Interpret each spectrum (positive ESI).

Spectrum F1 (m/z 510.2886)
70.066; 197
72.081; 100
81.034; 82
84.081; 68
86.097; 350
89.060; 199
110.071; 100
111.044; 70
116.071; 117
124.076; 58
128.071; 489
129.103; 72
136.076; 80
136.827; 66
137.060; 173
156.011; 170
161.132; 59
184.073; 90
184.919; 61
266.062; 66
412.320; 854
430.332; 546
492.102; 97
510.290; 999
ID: Losses from the precursor: SO3 to 430.332. Formula candidates: C27H44NO6S+ (78% of fragment height). If C27H44NO6S+: fragments: 430.332 C27H44NO3+, 161.132 C12H17+, 156.011 C6H6NO2S+, 137.060 C8H9O2+, 136.076 C8H10NO+, 128.071 C6H10NO2+, 124.076 C7H10NO+, 116.071 C5H10NO2+, 111.044 C6H7O2+, 86.097 C5H12N+, 84.081 C5H10N+, 81.034 C5H5O+, 72.081 C4H10N+, 70.066 C4H8N+. Eluted at 2.9 min.

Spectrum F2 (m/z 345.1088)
84.082; 15
94.053; 16
107.050; 19
123.045; 16
124.076; 65 <C7H10NO+>
126.092; 19
138.091; 54 <C8H12NO+>
147.044; 19
193.075; 18
204.065; 15
220.098; 15
225.067; 30
227.083; 22
237.068; 16
251.081; 51 <C15H11N2O2+ (loss of C2H6O4)>
255.078; 50 <C14H11N2O3+ (loss of C3H6O3)>
263.082; 40 <C16H11N2O2+ (loss of CH6O4)>
265.061; 18
266.070; 17
275.077; 24
279.078; 16
281.093; 60 <C16H13N2O3+ (loss of CH2O2 + H2O)>
283.073; 15
291.076; 98 <C17H11N2O3+ (loss of 3 H2O)>
299.103; 249 <C16H15N2O4+ (loss of CH2O2)>
309.087; 300 <C17H13N2O4+ (loss of 2 H2O)>
327.098; 999 <C17H15N2O5+ (loss of H2O)>
345.107; 83 <precursor>
ID: C17H17N2O6+; most likely C17H16N2O6 as [M+H]+. No structure assigned. (p = 0.78). Eluted at 3.1 min.
Possible structures for C17H16N2O6 [M+H]+ (probability): O=C(O)c1cc2c([nH]c3ccccc32)c(C(=O)CC(O)C(O)CO)n1 (in silico) 0.11 | O=Cc1cc2c([nH]c3ccccc32)c(C(=O)C(O)C(O)C(O)CO)n1 (in silico) 0.03 | not listed 0.86

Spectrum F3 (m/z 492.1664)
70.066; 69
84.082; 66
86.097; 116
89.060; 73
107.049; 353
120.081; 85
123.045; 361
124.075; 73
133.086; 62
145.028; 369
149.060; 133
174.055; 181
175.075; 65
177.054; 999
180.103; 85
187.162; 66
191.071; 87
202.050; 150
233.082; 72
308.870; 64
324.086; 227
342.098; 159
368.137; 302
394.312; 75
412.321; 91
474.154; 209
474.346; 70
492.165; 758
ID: Formula candidates: C27H26NO8+ (78% of fragment height). If C27H26NO8+: assigned ions: 342.098 C18H16NO6+, 324.086 C18H14NO5+, 233.082 C13H13O4+, 202.050 C11H8NO3+, 191.071 C11H11O3+, 180.103 C10H14NO2+, 177.054 C10H9O3+, 175.075 C11H11O2+, 174.055 C10H8NO2+, 149.060 C9H9O2+, 145.028 C9H5O2+, 124.075 C7H10NO+, 123.045 C7H7O2+, 120.081 C8H10N+, 107.049 C7H7O+, 86.097 C5H12N+, 84.082 C5H10N+, 70.066 C4H8N+. Eluted at 3.2 min.

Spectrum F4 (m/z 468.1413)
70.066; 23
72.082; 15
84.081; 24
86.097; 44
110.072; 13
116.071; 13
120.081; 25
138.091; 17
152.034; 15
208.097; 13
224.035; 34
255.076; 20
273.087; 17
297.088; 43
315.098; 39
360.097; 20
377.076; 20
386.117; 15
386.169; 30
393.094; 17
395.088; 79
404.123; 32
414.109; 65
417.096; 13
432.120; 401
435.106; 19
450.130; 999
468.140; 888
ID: Formula candidates: C23H22N3O8+ (84% of fragment height). Eluted at 2.9 min.

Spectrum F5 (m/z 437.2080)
70.066; 14
72.081; 10
81.045; 68 <C4H5N2+>
84.081; 22
85.029; 23
86.097; 13
89.060; 16
93.071; 11
95.061; 35 <C5H7N2+>
105.070; 8
107.050; 309 <C7H7O+>
116.072; 10
121.065; 207 <C8H9O+>
123.056; 806 <C6H7N2O+>
124.076; 53 <C7H10NO+>
133.065; 194 <C9H9O+>
138.091; 45 <C8H12NO+>
141.066; 560 <C6H9N2O2+>
149.060; 72 <C9H9O2+>
166.201; 8
288.103; 12
312.103; 9
401.097; 63
419.108; 84
419.195; 63
437.207; 999 <precursor>
ID: Ion formula probably C25H29N2O5+. (p = 0.65). Eluted at 3.0 min.

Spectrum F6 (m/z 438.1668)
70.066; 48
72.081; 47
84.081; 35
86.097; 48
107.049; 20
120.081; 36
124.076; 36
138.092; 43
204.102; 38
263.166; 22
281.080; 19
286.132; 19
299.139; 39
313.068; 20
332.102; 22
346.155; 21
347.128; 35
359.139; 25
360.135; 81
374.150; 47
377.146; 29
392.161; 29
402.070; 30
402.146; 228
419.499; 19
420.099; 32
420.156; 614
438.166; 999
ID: Losses from the precursor: H2O to 420.156, 2 H2O to 402.146. Small ions: 138.092 C8H12NO+, 124.076 C7H10NO+, 120.081 C8H10N+, 84.081 C5H10N+. Formula candidates: C23H24N3O6+ (75% of fragment height). Eluted at 2.9 min.

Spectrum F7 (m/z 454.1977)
132.081; 12
138.091; 17
166.086; 65 <C9H12NO2+>
197.107; 14
252.090; 12
255.113; 31
283.108; 17
284.115; 18
311.103; 555 <C17H15N2O4+>
312.110; 345 <C17H16N2O4+•>
313.119; 12
329.113; 999 <C17H17N2O5+>
330.121; 816 <C17H18N2O5+•>
418.106; 36
436.114; 99
436.186; 84 <C24H26N3O5+ (loss of H2O)>
454.197; 699 <precursor>
ID: Ion formula probably C24H28N3O6+. This ion alone may not settle the call. (p = 0.53). Eluted at 3.1 min.

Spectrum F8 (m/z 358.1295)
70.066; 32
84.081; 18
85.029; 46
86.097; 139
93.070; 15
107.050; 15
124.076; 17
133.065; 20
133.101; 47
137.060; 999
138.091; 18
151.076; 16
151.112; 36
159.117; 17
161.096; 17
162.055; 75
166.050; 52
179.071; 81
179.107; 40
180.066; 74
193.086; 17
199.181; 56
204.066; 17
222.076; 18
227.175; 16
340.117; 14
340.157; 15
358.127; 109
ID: Formula candidates: C19H20NO6+ (81% of fragment height); C14H25NNaO6S+ (81% of fragment height). If right, neutral C19H19NO6, [M+H]+. If C19H20NO6+: fragment formulas: 180.066 C9H10NO3+, 179.071 C10H11O3+, 166.050 C8H8NO3+, 162.055 C9H8NO2+, 137.060 C8H9O2+, 133.101 C10H13+, 86.097 C5H12N+, 85.029 C4H5O2+. Eluted at 3.0 min.

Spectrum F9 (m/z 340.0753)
67.043; 50
70.066; 38
85.029; 99 <C4H5O2+>
86.097; 43
94.053; 410 <C5H6N2+•>
119.086; 30
123.044; 48 <C7H7O2+>
124.076; 65
137.060; 154 <C8H9O2+>
138.064; 38
145.102; 31
154.065; 844
159.045; 32
163.076; 61
164.080; 36
176.072; 57 <C10H10NO2+>
191.107; 38
198.055; 190 <C12H8NO2+>
246.103; 54 <C16H12N3+ (loss of CH2O3S)>
250.101; 111
251.103; 43
264.034; 112
274.098; 149 <C17H12N3O+ (loss of H2O2S)>
276.113; 42
304.029; 104
322.039; 228
322.073; 46
340.076; 999 <precursor>
ID: C17H14N3O3S+; most likely C17H13N3O3S as [M+H]+. No structure assigned. (p = 0.88). Eluted at 3.1 min.
Possible structures for C17H13N3O3S [M+H]+ (probability): 1-methyl-2-oxo-N-(2-pyridinyl)-6-benzo[cd]indolesulfonamide, CN1C(=O)c2cccc3c(S(=O)(=O)Nc4ccccn4)ccc1c23 0.46 | not listed 0.54

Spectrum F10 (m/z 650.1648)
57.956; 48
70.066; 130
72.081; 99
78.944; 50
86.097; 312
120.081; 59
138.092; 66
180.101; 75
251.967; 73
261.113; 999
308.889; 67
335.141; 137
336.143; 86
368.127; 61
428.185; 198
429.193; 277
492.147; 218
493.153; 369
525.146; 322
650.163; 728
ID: Small ions: 138.092 C8H12NO+, 120.081 C8H10N+, 86.097 C5H12N+, 72.081 C4H10N+. Eluted at 3.0 min.

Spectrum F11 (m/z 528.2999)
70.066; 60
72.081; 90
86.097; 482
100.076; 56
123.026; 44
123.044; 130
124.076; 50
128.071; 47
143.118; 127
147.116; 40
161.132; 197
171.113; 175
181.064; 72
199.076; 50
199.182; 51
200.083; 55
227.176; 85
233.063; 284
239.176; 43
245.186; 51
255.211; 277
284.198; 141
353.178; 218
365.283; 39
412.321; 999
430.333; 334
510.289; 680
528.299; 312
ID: Small ions: 171.113 C8H15N2O2+, 161.132 C12H17+, 143.118 C7H15N2O+, 124.076 C7H10NO+, 123.044 C7H7O2+, 100.076 C5H10NO+, 86.097 C5H12N+. Eluted at 3.2 min.

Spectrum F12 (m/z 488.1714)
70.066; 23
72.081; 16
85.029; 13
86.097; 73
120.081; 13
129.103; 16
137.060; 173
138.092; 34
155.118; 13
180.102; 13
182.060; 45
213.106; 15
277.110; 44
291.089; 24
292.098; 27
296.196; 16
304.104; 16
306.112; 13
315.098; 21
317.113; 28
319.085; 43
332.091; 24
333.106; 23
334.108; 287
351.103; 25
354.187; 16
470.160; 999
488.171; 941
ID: Small ions: 86.097 C5H12N+. Eluted at 3.0 min.

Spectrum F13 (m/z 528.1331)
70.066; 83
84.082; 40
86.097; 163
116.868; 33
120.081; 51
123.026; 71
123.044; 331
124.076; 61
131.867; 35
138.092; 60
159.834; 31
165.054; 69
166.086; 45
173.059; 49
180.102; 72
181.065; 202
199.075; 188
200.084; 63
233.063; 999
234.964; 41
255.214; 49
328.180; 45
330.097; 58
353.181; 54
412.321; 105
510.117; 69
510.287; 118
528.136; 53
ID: Small ions: 138.092 C8H12NO+, 124.076 C7H10NO+, 123.044 C7H7O2+, 120.081 C8H10N+, 86.097 C5H12N+. Eluted at 3.1 min.

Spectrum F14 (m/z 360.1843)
67.055; 109 <C5H7+>
79.055; 246 <C6H7+>
81.071; 437 <C6H9+>
88.040; 322 <C3H6NO2+>
91.055; 178 <C7H7+>
93.070; 450 <C7H9+>
95.086; 380 <C7H11+>
105.070; 277 <C8H9+>
107.086; 310 <C8H11+>
111.081; 146 <C7H11O+>
119.086; 387 <C9H11+>
121.065; 103 <C8H9O+>
121.101; 164 <C9H13+>
122.027; 190 <C3H8NO2S+>
133.101; 276 <C10H13+>
135.117; 326 <C10H15+>
139.076; 117 <C8H11O2+>
159.117; 262 <C12H15+>
161.133; 999 <C12H17+>
175.148; 152 <C13H19+>
177.127; 207 <C12H17O+>
180.066; 480 <C9H10NO3+>
185.133; 247 <C14H17+>
203.143; 305 <C14H19O+>
206.118; 159 <C12H16NO2+>
221.154; 389 <C14H21O2+>
235.144; 141
342.173; 172 <C17H28NO4S+ (loss of H2O)>
ID: C17H30NO5S+; most likely C17H29NO5S as [M+H]+. No structure assigned. (p = 0.88). Eluted at 3.0 min.

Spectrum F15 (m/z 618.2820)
70.066; 309 <C4H8N+>
72.081; 118 <C4H10N+>
78.877; 67
86.097; 309 <C5H12N+>
110.071; 115 <C5H8N3+>
112.041; 77
120.081; 105 <C8H10N+>
124.076; 176 <C7H10NO+>
128.060; 77
138.091; 891 <C8H12NO+>
166.086; 77 <C9H12NO2+>
180.102; 820 <C10H14NO2+>
185.129; 77 <C9H17N2O2+>
187.108; 112 <C8H15N2O3+>
299.103; 297 <C16H15N2O4+>
299.137; 74
303.172; 316 <C17H23N2O3+>
317.113; 247
340.139; 71 <C16H22NO7+>
393.170; 150 <C24H25O5+>
439.174; 474 <C23H25N3O6+•>
463.188; 343 <C26H27N2O6+>
481.198; 999 <C26H29N2O7+>
521.778; 83
540.973; 72
ID: Ion formula probably C34H40N3O8+. This ion alone may not settle the call. (p = 0.52). Eluted at 3.2 min.

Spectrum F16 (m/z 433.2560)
70.066; 96 <C4H8N+>
85.077; 41 <C4H9N2+>
86.097; 97 <C5H12N+>
110.072; 266 <C5H8N3+>
112.087; 35
120.081; 34
124.076; 31
131.118; 34
138.067; 54 <C6H8N3O+>
156.077; 73 <C6H10N3O2+>
156.113; 42 <C7H14N3O+>
180.066; 54 <C9H10NO3+>
181.134; 37
187.123; 211 <C12H15N2+>
215.118; 471 <C13H15N2O+>
223.156; 41 <C11H19N4O+>
240.182; 35
243.113; 27
251.151; 37
261.123; 999 <C14H17N2O3+>
268.177; 46 <C12H22N5O2+>
286.188; 41 <C12H24N5O3+>
303.145; 412 <C15H19N4O3+>
308.113; 40
348.166; 39
415.246; 89 <C21H31N6O3+ (loss of H2O)>
416.229; 95 <C21H30N5O4+ (loss of NH3)>
433.259; 287 <precursor>
ID: C21H33N6O4+; most likely C21H32N6O4 as [M+H]+. No structure assigned. (p = 0.90). Eluted at 3.0 min.

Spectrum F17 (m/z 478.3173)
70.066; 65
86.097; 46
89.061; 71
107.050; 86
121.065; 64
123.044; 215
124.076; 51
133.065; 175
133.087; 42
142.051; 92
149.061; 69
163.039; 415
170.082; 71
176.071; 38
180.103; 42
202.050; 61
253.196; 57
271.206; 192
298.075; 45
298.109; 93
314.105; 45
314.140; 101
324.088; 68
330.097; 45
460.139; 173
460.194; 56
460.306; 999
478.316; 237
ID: Formula candidates: C27H44NO6+ (63% of fragment height). If C27H44NO6+: fragments: 460.306 C27H42NO5+, 271.206 C19H27O+, 253.196 C19H25+, 202.050 C11H8NO3+, 180.103 C10H14NO2+, 170.082 C8H12NO3+, 163.039 C9H7O3+, 149.061 C9H9O2+, 142.051 C6H8NO3+, 133.065 C9H9O+, 124.076 C7H10NO+, 123.044 C7H7O2+, 121.065 C8H9O+, 107.050 C7H7O+, 86.097 C5H12N+, 70.066 C4H8N+. Eluted at 3.2 min.

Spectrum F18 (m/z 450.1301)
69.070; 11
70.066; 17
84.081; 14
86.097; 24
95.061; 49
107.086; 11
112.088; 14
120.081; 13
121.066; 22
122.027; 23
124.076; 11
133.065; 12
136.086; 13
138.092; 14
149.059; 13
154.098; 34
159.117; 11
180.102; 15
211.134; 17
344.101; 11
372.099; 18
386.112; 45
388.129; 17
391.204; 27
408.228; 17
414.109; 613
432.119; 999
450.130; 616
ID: Losses from the precursor: H2O to 432.119, 2 H2O to 414.109. Formula candidates: C23H20N3O7+ (82% of fragment height). If right, neutral C23H19N3O7, [M+H]+. If C23H20N3O7+: fragment formulas: 432.119 C23H18N3O6+, 414.109 C23H16N3O5+, 95.061 C5H7N2+. Eluted at 3.1 min.

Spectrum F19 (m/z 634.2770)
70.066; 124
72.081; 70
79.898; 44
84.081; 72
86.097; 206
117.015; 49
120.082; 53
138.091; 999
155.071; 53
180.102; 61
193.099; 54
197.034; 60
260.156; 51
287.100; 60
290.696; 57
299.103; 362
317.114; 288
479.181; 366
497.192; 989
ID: Small ions: 155.071 C8H11O3+, 138.091 C8H12NO+, 86.097 C5H12N+, 84.081 C5H10N+, 72.081 C4H10N+. Eluted at 2.9 min.

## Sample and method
Species: Homo sapiens
Mass spectrometer: Q Exactive
Material: feces
Clinical group: rheumatoid arthritis
Treatment: anti-inflammatory diet
Method: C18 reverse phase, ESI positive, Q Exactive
Time: visit T1
Extract: methanol-water (1:1)
Title: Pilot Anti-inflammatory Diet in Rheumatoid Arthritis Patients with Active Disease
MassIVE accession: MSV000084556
